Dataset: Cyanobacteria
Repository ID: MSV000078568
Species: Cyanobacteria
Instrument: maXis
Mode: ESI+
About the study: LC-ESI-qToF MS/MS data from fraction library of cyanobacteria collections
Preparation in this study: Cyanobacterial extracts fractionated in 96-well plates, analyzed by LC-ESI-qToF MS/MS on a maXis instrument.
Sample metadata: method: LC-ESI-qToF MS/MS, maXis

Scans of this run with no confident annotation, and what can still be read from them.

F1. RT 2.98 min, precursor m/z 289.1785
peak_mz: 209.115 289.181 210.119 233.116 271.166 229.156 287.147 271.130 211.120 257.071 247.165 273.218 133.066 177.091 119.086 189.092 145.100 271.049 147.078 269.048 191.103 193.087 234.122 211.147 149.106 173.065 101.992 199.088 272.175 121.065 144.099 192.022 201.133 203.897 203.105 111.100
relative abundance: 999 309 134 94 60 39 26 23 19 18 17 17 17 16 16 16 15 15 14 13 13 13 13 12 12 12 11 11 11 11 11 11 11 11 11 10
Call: Ion formula probably C18H25O3+. This scan alone may not settle the call. Estimated probability 0.68.
Peaks: 209.115 = C12H17O3+ loss of C6H8 | 233.116 = C14H17O3+ loss of C4H8 | 271.166 = C18H23O2+ loss of H2O | 289.181 = precursor

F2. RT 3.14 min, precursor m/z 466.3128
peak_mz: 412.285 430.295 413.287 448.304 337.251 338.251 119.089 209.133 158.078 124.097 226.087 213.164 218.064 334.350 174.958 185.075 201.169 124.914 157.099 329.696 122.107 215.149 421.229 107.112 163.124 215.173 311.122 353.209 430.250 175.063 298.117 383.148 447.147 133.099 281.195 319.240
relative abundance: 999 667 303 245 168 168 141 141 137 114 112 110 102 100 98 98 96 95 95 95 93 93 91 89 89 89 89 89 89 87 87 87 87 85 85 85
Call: Tentatively glycocholic acid, CC(CCC(=O)NCC(=O)O)C1CCC2C3C(O)CC4CC(O)CCC4(C)C3CC(O)C12C or a related isomer (C26H43NO6, [M+H]+). Likely class: Steroids and steroid derivatives. Estimated probability 0.58.
Peaks: 209.133 = C16H17+ | 213.164 = C16H21+ | 218.064 = C8H12NO6+ | 226.087 = C14H12NO2+ | 281.195 = C13H29O6+ loss of C13H15N | 319.240 = C24H31+ loss of C2H13NO6 | 334.350 = C23H44N+ loss of C3O6 | 337.251 = C24H33O+ loss of C2H11NO5 | 353.209 = C23H29O3+ loss of C3H15NO3 | 412.285 = C26H38NO3+ loss of 3 H2O | 430.295 = C26H40NO4+ loss of 2 H2O | 448.304 = C26H42NO5+ loss of H2O

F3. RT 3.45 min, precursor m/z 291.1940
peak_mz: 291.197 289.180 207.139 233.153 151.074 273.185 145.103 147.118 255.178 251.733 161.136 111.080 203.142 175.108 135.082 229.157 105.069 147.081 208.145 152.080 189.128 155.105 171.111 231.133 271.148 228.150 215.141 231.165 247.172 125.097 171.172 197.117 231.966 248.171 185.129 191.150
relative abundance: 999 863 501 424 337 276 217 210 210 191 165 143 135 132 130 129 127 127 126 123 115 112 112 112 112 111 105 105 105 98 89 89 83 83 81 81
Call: Ion formula probably C18H27O3+. Estimated probability 0.55.
Peaks: 105.069 = C8H9+ loss of C10H18O3 | 111.080 = C7H11O+ loss of C11H16O2 | 125.097 = C8H13O+ loss of C10H14O2 | 135.082 = C9H11O+ loss of C9H16O2 | 145.103 = C11H13+ loss of C7H14O3 | 147.081 = C10H11O+ loss of C8H16O2 | 147.118 = C11H15+ loss of C7H12O3 | 151.074 = C9H11O2+ loss of C9H16O | 189.128 = C13H17O+ loss of C5H10O2 | 197.117 = C11H17O3+ loss of C7H10 | 203.142 = C14H19O+ loss of C4H8O2 | 207.139 = C13H19O2+ loss of C5H8O | 215.141 = C15H19O+ loss of C3H8O2 | 229.157 = C16H21O+ loss of C2H6O2 | 233.153 = C15H21O2+ loss of C3H6O | 247.172 = C16H23O2+ loss of C2H4O | 273.185 = C18H25O2+ loss of H2O | 291.197 = precursor
